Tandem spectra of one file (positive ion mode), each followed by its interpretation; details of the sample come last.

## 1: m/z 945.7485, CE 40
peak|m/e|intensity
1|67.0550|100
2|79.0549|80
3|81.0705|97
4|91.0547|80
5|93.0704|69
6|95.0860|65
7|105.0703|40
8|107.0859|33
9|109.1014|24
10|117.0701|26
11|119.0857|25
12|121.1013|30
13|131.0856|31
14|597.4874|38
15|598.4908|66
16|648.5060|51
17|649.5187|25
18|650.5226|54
By mass alone: 131.0856 C10H11+, 121.1013 C9H13+, 119.0857 C9H11+, 117.0701 C9H9+, 109.1014 C8H13+, 107.0859 C8H11+, 105.0703 C8H9+, 95.0860 C7H11+, 93.0704 C7H9+, 91.0547 C7H7+, 81.0705 C6H9+, 79.0549 C6H7+, 67.0550 C5H7+. Possible markers: 91.0547 (benzyl or tropylium). The spectrum may be mixed. Observed at 914 s.

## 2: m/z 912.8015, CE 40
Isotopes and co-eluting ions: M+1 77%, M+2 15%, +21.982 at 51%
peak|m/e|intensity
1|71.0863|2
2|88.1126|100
Ion formula probably C58H106NO6+. Observed at 914 s.

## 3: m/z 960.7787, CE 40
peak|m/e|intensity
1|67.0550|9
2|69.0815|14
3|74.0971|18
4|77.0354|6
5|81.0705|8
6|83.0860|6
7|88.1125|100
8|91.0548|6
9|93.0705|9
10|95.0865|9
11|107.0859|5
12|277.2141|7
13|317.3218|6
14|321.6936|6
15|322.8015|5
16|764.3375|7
By mass alone: 95.0865 C7H11+, 93.0705 C7H9+, 91.0548 C7H7+, 88.1125 C5H14N+, 83.0860 C6H11+, 81.0705 C6H9+, 74.0971 C4H12N+, 67.0550 C5H7+. The spectrum may be mixed. Observed at 915 s.

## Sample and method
Source: Mus musculus
MS platform: Thermo Q Exactive Plus Orbitrap
Sample: genotype: Fgf21 floxed control (wild type); method: positive ion mode, reversed phase C18; time: 2 weeks post-surgery; material: heart; treatment: sham surgery (control)
Title: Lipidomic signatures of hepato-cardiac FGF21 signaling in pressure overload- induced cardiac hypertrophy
